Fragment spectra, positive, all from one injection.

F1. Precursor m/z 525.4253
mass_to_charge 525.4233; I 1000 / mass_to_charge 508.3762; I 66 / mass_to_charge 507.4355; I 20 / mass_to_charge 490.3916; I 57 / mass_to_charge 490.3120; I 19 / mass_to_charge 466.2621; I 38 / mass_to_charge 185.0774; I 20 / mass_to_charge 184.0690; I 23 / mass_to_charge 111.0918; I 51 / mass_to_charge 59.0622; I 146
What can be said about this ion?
Small ions: 111.0918 C6H11N2+. No formula scored well. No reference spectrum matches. RT = 72 s

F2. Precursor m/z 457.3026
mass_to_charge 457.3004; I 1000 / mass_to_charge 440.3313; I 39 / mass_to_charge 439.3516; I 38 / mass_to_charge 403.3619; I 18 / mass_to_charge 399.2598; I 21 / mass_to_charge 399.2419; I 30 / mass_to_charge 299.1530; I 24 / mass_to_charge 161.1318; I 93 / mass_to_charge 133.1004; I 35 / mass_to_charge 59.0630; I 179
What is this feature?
Small ions: 161.1318 C12H17+, 133.1004 C10H13+. No formula scored well. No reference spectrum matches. RT = 75 s

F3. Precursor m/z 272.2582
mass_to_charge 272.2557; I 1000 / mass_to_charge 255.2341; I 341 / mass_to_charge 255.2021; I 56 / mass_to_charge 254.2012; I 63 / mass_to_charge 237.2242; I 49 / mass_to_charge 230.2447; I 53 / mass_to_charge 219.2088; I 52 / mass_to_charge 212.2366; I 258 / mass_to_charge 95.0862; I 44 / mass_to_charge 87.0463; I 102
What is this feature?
Losses from the precursor: C2H4O2 to 212.2366. No formula scored well. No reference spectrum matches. RT = 77 s

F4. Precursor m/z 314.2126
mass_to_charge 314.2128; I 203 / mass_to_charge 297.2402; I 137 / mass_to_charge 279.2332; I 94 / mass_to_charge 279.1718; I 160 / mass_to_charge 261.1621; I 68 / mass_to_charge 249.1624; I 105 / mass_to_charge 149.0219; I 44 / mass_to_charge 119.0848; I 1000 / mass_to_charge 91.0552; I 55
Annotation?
Small ions: 119.0848 C9H11+. Tentative formulas, best first: C20H28NO2+ (42% of fragment height). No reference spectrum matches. RT = 77 s

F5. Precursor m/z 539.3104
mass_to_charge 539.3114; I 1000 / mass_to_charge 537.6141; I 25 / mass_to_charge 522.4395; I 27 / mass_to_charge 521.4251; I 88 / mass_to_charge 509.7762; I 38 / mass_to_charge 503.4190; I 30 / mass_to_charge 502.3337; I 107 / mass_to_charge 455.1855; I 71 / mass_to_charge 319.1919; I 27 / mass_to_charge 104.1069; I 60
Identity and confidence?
Small ions: 104.1069 C5H14NO+. Possible markers: 104.1069 (choline). No formula scored well. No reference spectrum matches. RT = 80 s

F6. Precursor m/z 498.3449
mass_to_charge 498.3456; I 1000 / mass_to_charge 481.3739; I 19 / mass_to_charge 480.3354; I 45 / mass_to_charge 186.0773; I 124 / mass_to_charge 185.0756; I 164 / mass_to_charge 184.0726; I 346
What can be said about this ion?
Tentative composition C24H51NO7P+. Likely class: Glycerophospholipids. The selected precursor is its M+2 isotope peak. (p = 0.89). RT = 87 s

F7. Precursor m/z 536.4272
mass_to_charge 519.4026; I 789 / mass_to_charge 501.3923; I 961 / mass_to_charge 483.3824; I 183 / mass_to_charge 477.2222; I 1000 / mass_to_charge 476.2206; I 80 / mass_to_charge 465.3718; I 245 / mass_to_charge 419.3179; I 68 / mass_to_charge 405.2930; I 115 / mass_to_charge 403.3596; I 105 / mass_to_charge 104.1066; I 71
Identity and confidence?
Losses from the precursor: NH3 to 519.4026, H2O + NH3 to 501.3923. Small ions: 104.1066 C5H14NO+. No formula scored well. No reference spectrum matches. RT = 90 s

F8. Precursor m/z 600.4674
mass_to_charge 600.4683; I 1000; assignment precursor / mass_to_charge 583.4435; I 51; assignment C30H63O10+ (NH3 lost) / mass_to_charge 518.3191; I 103 / mass_to_charge 459.2504; I 32 / mass_to_charge 437.2060; I 17 / mass_to_charge 415.2553; I 323; assignment C18H39O10+ / mass_to_charge 371.2296; I 19 / mass_to_charge 177.1113; I 42; assignment C8H17O4+ / mass_to_charge 133.0854; I 72; assignment C6H13O3+ / mass_to_charge 89.0599; I 29; assignment C4H9O2+
What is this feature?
[M+NH4]+ of C30H62O10; a weak lead is Polidocanol, CCCCCCCCCCCCOCCOCCOCCOCCOCCOCCOCCOCCOCCO or something close to it. Likely class: Organooxygen compounds. (p = 0.66). RT = 95 s.
Ranked candidates for C30H62O10 [M+NH4]+: Polidocanol, CCCCCCCCCCCCOCCOCCOCCOCCOCCOCCOCCOCCOCCO: 0.66; CCCCCCCCCCC(C)OCCOCCOCCOCCOCCOCCOCCOCCOCCO (in silico): 0.03; something else: 0.31

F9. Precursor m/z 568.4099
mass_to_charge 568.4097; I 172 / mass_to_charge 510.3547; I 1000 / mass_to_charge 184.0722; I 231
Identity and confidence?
Tentative formulas, best first: C34H54N3O4+ (85% of fragment height). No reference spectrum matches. RT = 110 s

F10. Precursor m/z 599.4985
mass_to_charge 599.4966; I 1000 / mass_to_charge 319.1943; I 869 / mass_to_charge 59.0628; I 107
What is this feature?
Tentative composition C34H67N2O6+. This ion alone may not settle the call. RT = 111 s

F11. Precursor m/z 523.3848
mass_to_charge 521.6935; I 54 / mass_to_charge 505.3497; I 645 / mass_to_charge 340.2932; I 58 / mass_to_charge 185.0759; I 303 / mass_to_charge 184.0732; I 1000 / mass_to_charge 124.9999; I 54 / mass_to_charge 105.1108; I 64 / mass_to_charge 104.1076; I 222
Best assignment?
Small ions: 104.1076 C5H14NO+. Possible markers: 104.1076 (choline). Tentative formulas, best first: C26H56N2O6P+ (75% of fragment height). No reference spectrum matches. RT = 113 s

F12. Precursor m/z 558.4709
mass_to_charge 558.4726; I 565; assignment precursor / mass_to_charge 541.4428; I 311; assignment C32H61O6+ (NH3 lost) / mass_to_charge 523.4299; I 453 / mass_to_charge 505.4247; I 195; assignment C32H57O4+ (2 H2O + NH3 lost) / mass_to_charge 317.2696; I 629; assignment C18H37O4+ / mass_to_charge 299.2583; I 255; assignment C18H35O3+ / mass_to_charge 281.2471; I 1000; assignment C18H33O2+ / mass_to_charge 263.2357; I 160; assignment C18H31O+ / mass_to_charge 245.2258; I 88; assignment C18H29+ / mass_to_charge 207.1753; I 73; assignment C14H23O+
Annotation?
Tentative composition C32H64NO6+. (p = 0.89). RT = 113 s

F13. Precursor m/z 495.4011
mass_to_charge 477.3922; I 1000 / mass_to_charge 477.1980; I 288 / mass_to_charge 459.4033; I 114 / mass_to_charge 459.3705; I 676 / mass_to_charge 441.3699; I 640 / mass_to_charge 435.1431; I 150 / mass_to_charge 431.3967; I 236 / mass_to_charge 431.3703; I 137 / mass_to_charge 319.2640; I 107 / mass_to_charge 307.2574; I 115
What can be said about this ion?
Losses from the precursor: H2O to 477.3922, 3 H2O to 441.3699. No formula scored well. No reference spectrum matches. RT = 118 s

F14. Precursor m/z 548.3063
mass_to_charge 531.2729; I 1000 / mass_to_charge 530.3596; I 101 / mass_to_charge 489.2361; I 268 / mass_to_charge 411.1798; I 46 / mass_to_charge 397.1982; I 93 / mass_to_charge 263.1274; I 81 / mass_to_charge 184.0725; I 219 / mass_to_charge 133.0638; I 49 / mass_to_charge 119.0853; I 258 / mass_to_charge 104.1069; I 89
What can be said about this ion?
Small ions: 119.0853 C9H11+, 104.1069 C5H14NO+. No formula scored well. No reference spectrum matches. RT = 118 s

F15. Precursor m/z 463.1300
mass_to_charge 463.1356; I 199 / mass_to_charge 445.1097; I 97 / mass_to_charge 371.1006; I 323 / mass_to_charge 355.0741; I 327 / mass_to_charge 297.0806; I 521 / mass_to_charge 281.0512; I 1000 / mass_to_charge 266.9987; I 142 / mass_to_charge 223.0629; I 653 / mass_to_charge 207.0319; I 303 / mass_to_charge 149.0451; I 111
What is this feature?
Likely siloxane background ion. (p = 0.95). RT = 120 s

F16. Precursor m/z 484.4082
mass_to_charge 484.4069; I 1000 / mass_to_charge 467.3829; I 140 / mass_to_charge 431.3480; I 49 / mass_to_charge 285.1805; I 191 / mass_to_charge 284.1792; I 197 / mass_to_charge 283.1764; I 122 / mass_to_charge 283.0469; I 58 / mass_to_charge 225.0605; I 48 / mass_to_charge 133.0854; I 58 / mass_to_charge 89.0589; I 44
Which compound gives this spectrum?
Losses from the precursor: NH3 to 467.3829. Small ions: 89.0589 C4H9O2+. Possible markers: 89.0589 (polyethylene glycol unit). No formula scored well. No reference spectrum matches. RT = 120 s

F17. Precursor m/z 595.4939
mass_to_charge 578.4794; I 67 / mass_to_charge 577.4837; I 1000; assignment C36H65O5+ (H2O lost) / mass_to_charge 560.4780; I 269; assignment C36H64O4+• / mass_to_charge 559.4693; I 507; assignment C36H63O4+ (2 H2O lost) / mass_to_charge 523.4495; I 74; assignment C36H59O2+ (H8O4 lost) / mass_to_charge 435.3490; I 143; assignment C27H47O4+ / mass_to_charge 405.3694; I 114 / mass_to_charge 391.3582; I 97; assignment C26H47O2+ / mass_to_charge 317.1118; I 171 / mass_to_charge 279.2303; I 66; assignment C18H31O2+
What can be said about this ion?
Ion C36H67O6+, likely [M+H]+ of C36H66O6; structure open. (p = 0.85). RT = 132 s

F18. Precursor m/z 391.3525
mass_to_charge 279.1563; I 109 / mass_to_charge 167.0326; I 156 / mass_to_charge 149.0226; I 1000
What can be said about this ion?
Tentative composition C21H47N2O4+. This ion alone may not settle the call. RT = 138 s

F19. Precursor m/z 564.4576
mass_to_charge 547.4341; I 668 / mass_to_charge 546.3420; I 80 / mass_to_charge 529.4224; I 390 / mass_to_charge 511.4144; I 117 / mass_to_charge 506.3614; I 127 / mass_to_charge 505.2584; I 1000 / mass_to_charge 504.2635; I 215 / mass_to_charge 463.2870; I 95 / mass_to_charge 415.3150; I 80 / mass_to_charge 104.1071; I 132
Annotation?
Losses from the precursor: H2O + NH3 to 529.4224. Small ions: 104.1071 C5H14NO+. No formula scored well. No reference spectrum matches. RT = 139 s

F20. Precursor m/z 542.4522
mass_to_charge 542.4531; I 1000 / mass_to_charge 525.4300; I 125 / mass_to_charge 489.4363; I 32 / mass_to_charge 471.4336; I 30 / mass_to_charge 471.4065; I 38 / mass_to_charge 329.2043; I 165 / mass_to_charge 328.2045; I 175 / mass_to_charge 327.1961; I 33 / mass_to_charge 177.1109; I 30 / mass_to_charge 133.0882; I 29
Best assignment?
Tentative composition C28H62NO8+. The selected precursor is its M+2 isotope peak. RT = 141 s

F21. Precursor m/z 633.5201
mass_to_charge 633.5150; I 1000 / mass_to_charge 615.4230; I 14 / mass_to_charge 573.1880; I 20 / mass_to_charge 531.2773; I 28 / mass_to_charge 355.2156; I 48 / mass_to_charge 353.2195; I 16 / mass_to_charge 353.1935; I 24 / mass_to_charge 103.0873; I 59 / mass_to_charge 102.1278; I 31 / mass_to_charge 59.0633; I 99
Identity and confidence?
Small ions: 103.0873 C4H11N2O+, 102.1278 C6H16N+. No formula scored well. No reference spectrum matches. RT = 161 s

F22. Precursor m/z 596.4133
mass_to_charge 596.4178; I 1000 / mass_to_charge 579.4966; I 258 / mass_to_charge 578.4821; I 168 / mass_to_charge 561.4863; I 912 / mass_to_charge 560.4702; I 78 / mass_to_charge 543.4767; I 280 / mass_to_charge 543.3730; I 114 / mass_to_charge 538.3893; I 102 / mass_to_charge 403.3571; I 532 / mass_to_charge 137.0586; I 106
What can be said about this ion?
Tentative composition C33H58NO8+. RT = 170 s

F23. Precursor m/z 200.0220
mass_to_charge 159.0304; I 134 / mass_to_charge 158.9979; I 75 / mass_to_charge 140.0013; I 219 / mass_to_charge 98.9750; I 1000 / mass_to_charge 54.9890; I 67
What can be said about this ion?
Likely calcium adduct ion: CaC6H10NO4+. (p = 0.80). RT = 171 s

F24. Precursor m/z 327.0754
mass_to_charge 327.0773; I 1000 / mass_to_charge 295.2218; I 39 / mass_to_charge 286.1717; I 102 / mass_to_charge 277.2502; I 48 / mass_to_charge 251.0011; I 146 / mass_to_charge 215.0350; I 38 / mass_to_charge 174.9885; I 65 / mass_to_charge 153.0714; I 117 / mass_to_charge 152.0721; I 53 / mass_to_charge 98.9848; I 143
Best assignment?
No formula scored well. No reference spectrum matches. RT = 171 s

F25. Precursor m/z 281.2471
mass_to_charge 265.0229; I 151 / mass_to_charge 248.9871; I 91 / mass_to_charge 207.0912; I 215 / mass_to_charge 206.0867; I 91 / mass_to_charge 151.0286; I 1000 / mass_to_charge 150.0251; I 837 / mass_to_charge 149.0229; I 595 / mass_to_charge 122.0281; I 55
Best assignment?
Tentative composition C18H33O2+. Possibly formed in the source. Much of the strong signal is not assigned to this ion. RT = 176 s

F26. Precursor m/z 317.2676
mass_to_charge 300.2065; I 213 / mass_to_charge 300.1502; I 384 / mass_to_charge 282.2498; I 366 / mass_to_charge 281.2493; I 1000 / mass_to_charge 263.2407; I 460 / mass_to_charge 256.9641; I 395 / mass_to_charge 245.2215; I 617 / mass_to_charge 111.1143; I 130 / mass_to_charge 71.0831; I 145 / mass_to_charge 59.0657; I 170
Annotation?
Ion C18H37O4+, likely [M+H]+ of C18H36O4; structure open. RT = 176 s

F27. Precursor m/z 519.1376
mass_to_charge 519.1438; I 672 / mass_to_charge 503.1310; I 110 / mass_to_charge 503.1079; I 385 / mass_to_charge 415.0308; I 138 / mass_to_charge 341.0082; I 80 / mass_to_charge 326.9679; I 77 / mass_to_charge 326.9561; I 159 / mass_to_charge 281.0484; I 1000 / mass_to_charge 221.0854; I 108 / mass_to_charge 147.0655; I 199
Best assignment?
Likely siloxane background ion. (p = 0.95). RT = 177 s

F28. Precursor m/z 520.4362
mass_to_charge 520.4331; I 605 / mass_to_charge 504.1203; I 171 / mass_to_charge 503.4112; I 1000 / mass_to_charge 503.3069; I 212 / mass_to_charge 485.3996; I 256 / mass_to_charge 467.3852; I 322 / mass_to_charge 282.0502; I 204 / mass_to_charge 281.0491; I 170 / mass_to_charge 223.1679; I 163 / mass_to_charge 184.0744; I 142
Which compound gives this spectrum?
Losses from the precursor: NH3 to 503.4112, H2O + NH3 to 485.3996. Tentative formulas, best first: C32H58NO4+ (46% of fragment height). Top candidate: [M+NH4]+ of C32H54O4. Under C32H58NO4+: peaks explained: 503.4112 C32H55O4+, 485.3996 C32H53O3+, 467.3852 C32H51O2+, 223.1679 C14H23O2+, 184.0744 C12H10NO+. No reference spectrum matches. RT = 177 s

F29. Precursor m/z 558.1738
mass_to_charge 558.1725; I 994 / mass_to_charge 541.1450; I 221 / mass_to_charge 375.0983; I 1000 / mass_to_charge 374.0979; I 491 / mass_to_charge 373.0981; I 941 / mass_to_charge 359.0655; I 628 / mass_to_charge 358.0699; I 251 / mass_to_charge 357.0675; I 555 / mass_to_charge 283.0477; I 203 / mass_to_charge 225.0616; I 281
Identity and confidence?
Tentative formulas, best first: C23H32N3O11S+ (97% of fragment height). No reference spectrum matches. RT = 177 s

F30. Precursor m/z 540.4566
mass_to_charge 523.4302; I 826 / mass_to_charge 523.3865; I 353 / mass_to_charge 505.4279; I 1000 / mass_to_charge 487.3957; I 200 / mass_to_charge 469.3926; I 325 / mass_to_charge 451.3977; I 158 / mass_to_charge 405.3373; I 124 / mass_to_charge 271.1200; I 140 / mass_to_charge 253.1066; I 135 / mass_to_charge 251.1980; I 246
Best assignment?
Losses from the precursor: NH3 to 523.4302. No formula scored well. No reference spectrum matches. RT = 181 s

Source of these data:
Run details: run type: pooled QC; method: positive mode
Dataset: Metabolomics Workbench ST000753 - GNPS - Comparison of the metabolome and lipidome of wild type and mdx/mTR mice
Keywords: Metabolomics Workbench, ST000753, MS analysis
